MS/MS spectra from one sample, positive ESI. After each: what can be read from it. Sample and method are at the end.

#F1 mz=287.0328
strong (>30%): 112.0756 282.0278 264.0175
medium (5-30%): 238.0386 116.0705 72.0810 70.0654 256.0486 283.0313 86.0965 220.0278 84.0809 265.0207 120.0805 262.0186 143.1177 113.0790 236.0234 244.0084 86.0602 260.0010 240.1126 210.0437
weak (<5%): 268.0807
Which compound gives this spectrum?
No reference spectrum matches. No formula scored well. By mass alone: 120.0805 C8H10N+, 86.0965 C5H12N+, 86.0602 C4H8NO+, 84.0809 C5H10N+, 72.0810 C4H10N+, 70.0654 C4H8N+. Often a marker: 70.0654 (proline immonium); isomers are possible. RT 92 s.

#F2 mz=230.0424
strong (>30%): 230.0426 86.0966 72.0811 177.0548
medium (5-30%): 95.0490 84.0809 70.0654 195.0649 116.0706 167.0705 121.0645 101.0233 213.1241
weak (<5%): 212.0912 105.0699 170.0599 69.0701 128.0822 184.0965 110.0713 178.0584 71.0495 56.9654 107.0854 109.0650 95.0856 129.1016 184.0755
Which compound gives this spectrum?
Ion formula C10H9NNaO4+; adduct and structure open. Another ion of the same compound would help confirm this. RT 89 s.

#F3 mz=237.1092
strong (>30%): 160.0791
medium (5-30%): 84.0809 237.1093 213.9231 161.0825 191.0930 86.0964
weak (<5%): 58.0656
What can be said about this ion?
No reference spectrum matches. Tentative formulas, best first: C9H21N2OS2+, score 0.16. By mass alone: 86.0964 C5H12N+. RT 89 s.

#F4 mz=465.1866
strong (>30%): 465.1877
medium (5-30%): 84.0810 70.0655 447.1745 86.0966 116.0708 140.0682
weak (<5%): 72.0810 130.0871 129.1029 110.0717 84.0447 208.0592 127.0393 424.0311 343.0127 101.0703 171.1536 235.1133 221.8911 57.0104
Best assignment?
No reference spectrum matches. No formula scored well. By mass alone: 130.0871 C6H12NO2+, 129.1029 C6H13N2O+, 127.0393 C6H7O3+, 116.0708 C5H10NO2+, 101.0703 C4H9N2O+, 86.0966 C5H12N+, 84.0810 C5H10N+, 84.0447 C4H6NO+, 72.0810 C4H10N+, 70.0655 C4H8N+. Often a marker: 86.0966 (leucine or isoleucine immonium), 84.0810 (lysine or pipecolate immonium), 84.0447 (glutamate or glutamine fragment); isomers are possible. RT 90 s.

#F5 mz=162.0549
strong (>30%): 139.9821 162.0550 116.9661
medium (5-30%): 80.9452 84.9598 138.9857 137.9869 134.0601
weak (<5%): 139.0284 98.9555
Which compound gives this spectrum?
Ion formula C9H8NO2+; adduct and structure open. Possibly formed in the source. Some main peaks are unassigned, so the spectrum may be mixed. RT 89 s.

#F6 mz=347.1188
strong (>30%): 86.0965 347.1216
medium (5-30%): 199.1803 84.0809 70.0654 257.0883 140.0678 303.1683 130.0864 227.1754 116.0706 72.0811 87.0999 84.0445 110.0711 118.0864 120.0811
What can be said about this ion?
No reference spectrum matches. Tentative formulas, best first: C12H19N4O8+, score 0.10. By mass alone: 130.0864 C6H12NO2+, 120.0811 C8H10N+, 118.0864 C5H12NO2+, 116.0706 C5H10NO2+, 110.0711 C5H8N3+, 86.0965 C5H12N+, 84.0809 C5H10N+, 84.0445 C4H6NO+, 72.0811 C4H10N+, 70.0654 C4H8N+. Often a marker: 86.0965 (leucine or isoleucine immonium), 84.0809 (lysine or pipecolate immonium), 70.0654 (proline immonium); isomers are possible. RT 90 s.

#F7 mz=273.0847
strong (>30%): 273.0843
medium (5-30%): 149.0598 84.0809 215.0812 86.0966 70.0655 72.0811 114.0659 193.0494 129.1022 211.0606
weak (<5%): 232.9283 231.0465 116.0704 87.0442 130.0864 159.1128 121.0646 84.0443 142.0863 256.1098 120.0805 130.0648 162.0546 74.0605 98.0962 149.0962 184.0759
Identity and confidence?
Best ion formula, uncertain: C12H14N2NaO4+. Another ion of the same compound would help confirm this. Estimated probability 0.63. RT 92 s.
Assigned peaks: 70.0655 C4H8N+; 72.0811 C4H10N+; 74.0605 C3H8NO+; 84.0443 C4H6NO+; 84.0809 C5H10N+; 87.0442 C4H7O2+; 98.0962 C6H12N+; 116.0704 C5H10NO2+; 120.0805 C8H10N+; 121.0646 C8H9O+; 130.0648 C9H8N+; 130.0864 C6H12NO2+; 142.0863 C7H12NO2+; 149.0598 C9H9O2+; 149.0962 C10H13O+; 162.0546 C9H8NO2+; 184.0759 C12H10NO+ (H4NNaO3 lost); 193.0494 C10H9O4+ (C2H5N2Na lost); 211.0606 C11H10NNaO2+•; 215.0812 C12H11N2O2+ (H3NaO2 lost); 273.0843 precursor

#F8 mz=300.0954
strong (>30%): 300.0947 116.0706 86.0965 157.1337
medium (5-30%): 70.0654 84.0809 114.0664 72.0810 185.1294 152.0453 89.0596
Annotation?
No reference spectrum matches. No formula scored well. By mass alone: 152.0453 C6H6N3O2+, 116.0706 C5H10NO2+, 89.0596 C4H9O2+, 86.0965 C5H12N+, 84.0809 C5H10N+, 72.0810 C4H10N+, 70.0654 C4H8N+. Often a marker: 86.0965 (leucine or isoleucine immonium), 84.0809 (lysine or pipecolate immonium), 70.0654 (proline immonium); isomers are possible. RT 88 s.

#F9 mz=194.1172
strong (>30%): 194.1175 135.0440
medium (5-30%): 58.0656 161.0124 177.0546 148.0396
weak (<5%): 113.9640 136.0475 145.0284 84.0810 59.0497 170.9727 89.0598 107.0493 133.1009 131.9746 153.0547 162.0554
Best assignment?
Likely formula C11H15NO2 ([M+H]+, ion C11H16NO2+). Estimated probability 0.80. RT 95 s.
Assigned peaks: 58.0656 C3H8N+; 59.0497 C3H7O+; 84.0810 C5H10N+; 107.0493 C7H7O+ (C4H9NO lost); 135.0440 C8H7O2+ (C3H9N lost); 194.1175 precursor

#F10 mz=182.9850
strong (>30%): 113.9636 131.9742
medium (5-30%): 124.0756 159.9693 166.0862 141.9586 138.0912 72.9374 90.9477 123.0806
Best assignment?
Likely inorganic or metal-containing ion. Estimated probability 0.80. RT 88 s.

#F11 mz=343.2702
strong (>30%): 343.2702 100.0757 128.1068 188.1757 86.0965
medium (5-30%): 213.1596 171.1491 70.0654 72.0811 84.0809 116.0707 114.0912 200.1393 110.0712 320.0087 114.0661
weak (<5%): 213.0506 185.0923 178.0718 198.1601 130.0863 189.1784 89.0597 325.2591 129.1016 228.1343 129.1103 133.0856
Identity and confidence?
Likely formula C17H34N4O3 ([M+H]+, ion C17H35N4O3+). Estimated probability 0.78. RT 90 s.
Assigned peaks: 70.0654 C4H8N+; 72.0811 C4H10N+; 84.0809 C5H10N+; 86.0965 C5H12N+; 100.0757 C5H10NO+; 110.0712 C5H8N3+; 114.0661 C4H8N3O+; 114.0912 C6H12NO+; 116.0707 C5H10NO2+; 128.1068 C7H14NO+; 129.1016 C6H13N2O+; 130.0863 C6H12NO2+; 171.1491 C9H19N2O+; 185.0923 C8H13N2O3+; 188.1757 C9H22N3O+; 198.1601 C10H20N3O+; 200.1393 C9H18N3O2+; 213.1596 C11H21N2O2+; 228.1343 C10H18N3O3+; 325.2591 C17H33N4O2+ (H2O lost); 343.2702 precursor

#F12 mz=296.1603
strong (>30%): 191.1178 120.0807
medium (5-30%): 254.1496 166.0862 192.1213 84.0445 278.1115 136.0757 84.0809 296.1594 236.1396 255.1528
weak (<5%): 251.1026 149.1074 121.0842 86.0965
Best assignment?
Best ion formula, uncertain: C14H22N3O4+. Estimated probability 0.66. RT 86 s.
Chance of each structure for C14H18N2O4 [M+NH4]+: 2-(2-acetamidopropanoylamino)-3-phenylpropanoic acid, CC(=O)NC(C)C(=O)NC(Cc1ccccc1)C(=O)O, p=0.15; other, p=0.85
Assigned peaks: 84.0445 C4H6NO+; 84.0809 C5H10N+; 86.0965 C5H12N+; 120.0807 C8H10N+; 136.0757 C8H10NO+; 149.1074 C9H13N2+; 166.0862 C9H12NO2+; 191.1178 C11H15N2O+; 236.1396 C12H18N3O2+ (C2H4O2 lost); 251.1026 C12H15N2O4+ (C2H7N lost); 254.1496 C12H20N3O3+ (C2H2O lost); 296.1594 precursor

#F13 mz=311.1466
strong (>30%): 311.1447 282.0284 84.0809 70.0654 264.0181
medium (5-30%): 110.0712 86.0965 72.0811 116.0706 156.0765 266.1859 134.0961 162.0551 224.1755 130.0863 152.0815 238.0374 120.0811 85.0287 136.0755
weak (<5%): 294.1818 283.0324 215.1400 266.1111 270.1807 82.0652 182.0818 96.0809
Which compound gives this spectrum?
Best ion formula, uncertain: C12H19N6O4+. This spectrum alone may not be enough to confirm it. Estimated probability 0.59. RT 92 s.
Chance of each structure for C6H9N3O2 [2M+H]+: histidine, NC(Cc1c[nH]cn1)C(=O)O, p=0.30; other, p=0.70
Assigned peaks: 70.0654 C4H8N+; 72.0811 C4H10N+; 82.0652 C5H8N+; 84.0809 C5H10N+; 85.0287 C4H5O2+; 86.0965 C5H12N+; 96.0809 C6H10N+; 110.0712 C5H8N3+; 116.0706 C5H10NO2+; 120.0811 C8H10N+; 130.0863 C6H12NO2+; 134.0961 C9H12N+; 136.0755 C8H10NO+; 152.0815 C7H10N3O+; 156.0765 C6H10N3O2+; 162.0551 C9H8NO2+; 182.0818 C9H12NO3+; 215.1400 C10H19N2O3+ (C2N4O lost); 311.1447 precursor

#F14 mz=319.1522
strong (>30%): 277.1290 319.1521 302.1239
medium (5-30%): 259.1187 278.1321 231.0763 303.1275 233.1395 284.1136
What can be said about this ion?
Best ion formula, uncertain: C14H19N6O3+. Estimated probability 0.77. RT 94 s.
Assigned peaks: 231.0763 C12H11N2O3+ (C2H8N4 lost); 233.1395 C12H17N4O+ (C2H2N2O2 lost); 259.1187 C13H15N4O2+ (CH4N2O lost); 277.1290 C13H17N4O3+ (CH2N2 lost); 284.1136 C14H14N5O2+ (H2O + NH3 lost); 302.1239 C14H16N5O3+ (NH3 lost); 319.1521 precursor

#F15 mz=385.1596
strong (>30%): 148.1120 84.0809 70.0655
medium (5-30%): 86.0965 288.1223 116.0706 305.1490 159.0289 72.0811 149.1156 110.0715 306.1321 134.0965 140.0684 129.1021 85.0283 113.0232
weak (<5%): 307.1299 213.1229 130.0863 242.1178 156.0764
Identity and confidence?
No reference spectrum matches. No formula scored well. By mass alone: 148.1120 C10H14N+, 134.0965 C9H12N+, 116.0706 C5H10NO2+, 113.0232 C5H5O3+, 86.0965 C5H12N+, 85.0283 C4H5O2+, 84.0809 C5H10N+, 72.0811 C4H10N+, 70.0655 C4H8N+. Often a marker: 86.0965 (leucine or isoleucine immonium), 84.0809 (lysine or pipecolate immonium), 70.0655 (proline immonium); isomers are possible. RT 87 s.

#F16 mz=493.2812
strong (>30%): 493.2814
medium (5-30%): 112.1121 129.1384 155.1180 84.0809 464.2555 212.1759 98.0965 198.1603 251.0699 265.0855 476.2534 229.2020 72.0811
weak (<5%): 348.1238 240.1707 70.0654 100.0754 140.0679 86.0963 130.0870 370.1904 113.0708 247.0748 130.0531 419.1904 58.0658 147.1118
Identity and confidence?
Tentatively O=C1CC2NCCCNCCCCN(CCCN1)C(=O)C1c3c(cccc32)OC1c1ccc(O)cc1 or a related isomer (C28H36N4O4, [M+H]+). Estimated probability 0.51. RT 86 s.
Chance of each structure for C28H36N4O4 [M+H]+: O=C1C2c3cc(ccc3OC2c2ccc(O)cc2)C2CC(O)=NCCCN1CCCCNCCCN2, p=0.30; O=C1CC2NCCCNCCCCN(CCCN1)C(=O)C1c3c(cccc32)OC1c1ccc(O)cc1, p=0.18; O=C1CC2NCCCNCCCCN(CCCN1)C(=O)C=Cc1ccc(O)c(c1)Oc1ccc2cc1, p=0.08; other, p=0.44
Assigned peaks: 58.0658 C3H8N+; 70.0654 C4H8N+; 72.0811 C4H10N+; 84.0809 C5H10N+; 86.0963 C5H12N+; 98.0965 C6H12N+; 100.0754 C5H10NO+; 112.1121 C7H14N+; 113.0708 C5H9N2O+; 129.1384 C7H17N2+; 130.0870 C6H12NO2+; 155.1180 C8H15N2O+; 198.1603 C10H20N3O+; 212.1759 C11H22N3O+; 229.2020 C11H25N4O+; 240.1707 C12H22N3O2+; 247.0748 C17H11O2+; 251.0699 C16H11O3+; 265.0855 C17H13O3+; 348.1238 C21H18NO4+; 464.2555 C27H34N3O4+ (CH3N lost); 476.2534 C28H34N3O4+ (NH3 lost); 493.2814 precursor

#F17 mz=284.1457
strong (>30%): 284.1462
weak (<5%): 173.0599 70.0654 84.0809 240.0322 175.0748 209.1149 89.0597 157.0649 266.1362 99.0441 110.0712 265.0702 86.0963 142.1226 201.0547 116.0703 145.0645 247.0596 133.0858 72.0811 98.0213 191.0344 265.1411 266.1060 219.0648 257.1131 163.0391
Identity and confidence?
Likely formula C12H23NO5 ([M+Na]+, ion C12H23NNaO5+). Likely class: Carboxylic acids and derivatives. Estimated probability 0.77. RT 92 s.
Assigned peaks: 70.0654 C4H8N+; 72.0811 C4H10N+; 84.0809 C5H10N+; 86.0963 C5H12N+; 89.0597 C4H9O2+; 98.0213 C2H5NNaO2+; 99.0441 C5H7O2+; 116.0703 C5H10NO2+; 142.1226 C8H16NO+; 145.0645 C10H9O+; 157.0649 C11H9O+; 175.0748 C11H11O2+; 209.1149 C10H18NaO3+ (C2H5NO2 lost); 266.1362 C12H21NNaO4+ (H2O lost); 284.1462 precursor

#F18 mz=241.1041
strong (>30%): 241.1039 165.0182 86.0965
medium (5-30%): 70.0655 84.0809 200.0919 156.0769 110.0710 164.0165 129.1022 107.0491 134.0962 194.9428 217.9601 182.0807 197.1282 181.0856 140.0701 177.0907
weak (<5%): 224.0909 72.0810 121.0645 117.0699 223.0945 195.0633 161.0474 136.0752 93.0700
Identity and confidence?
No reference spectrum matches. No formula scored well. By mass alone: 134.0962 C9H12N+, 117.0699 C9H9+, 110.0710 C5H8N3+, 86.0965 C5H12N+. Often a marker: 110.0710 (histidine immonium), 86.0965 (leucine or isoleucine immonium); isomers are possible. RT 90 s.

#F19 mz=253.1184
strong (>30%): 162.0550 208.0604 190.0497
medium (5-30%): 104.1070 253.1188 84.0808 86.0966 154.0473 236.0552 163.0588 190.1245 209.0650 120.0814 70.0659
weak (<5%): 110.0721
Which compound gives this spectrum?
Likely formula C12H13NO4 ([M+NH4]+, ion C12H17N2O4+). Estimated probability 0.85. RT 94 s.
Assigned peaks: 70.0659 C4H8N+; 84.0808 C5H10N+; 86.0966 C5H12N+; 120.0814 C8H10N+; 162.0550 C9H8NO2+ (C3H9NO2 lost); 190.0497 C10H8NO3+ (C2H9NO lost); 208.0604 C10H10NO4+ (C2H7N lost); 253.1188 precursor

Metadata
Organism or sample type: Mus musculus
Instrument: Q Exactive
Preparation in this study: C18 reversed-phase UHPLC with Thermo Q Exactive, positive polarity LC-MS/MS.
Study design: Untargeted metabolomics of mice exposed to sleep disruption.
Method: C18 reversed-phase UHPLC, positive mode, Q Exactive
Treatment: sleep disruption (group not specified)
Strain: C57BL/6N
Data set: ONR MouseStudy
Repository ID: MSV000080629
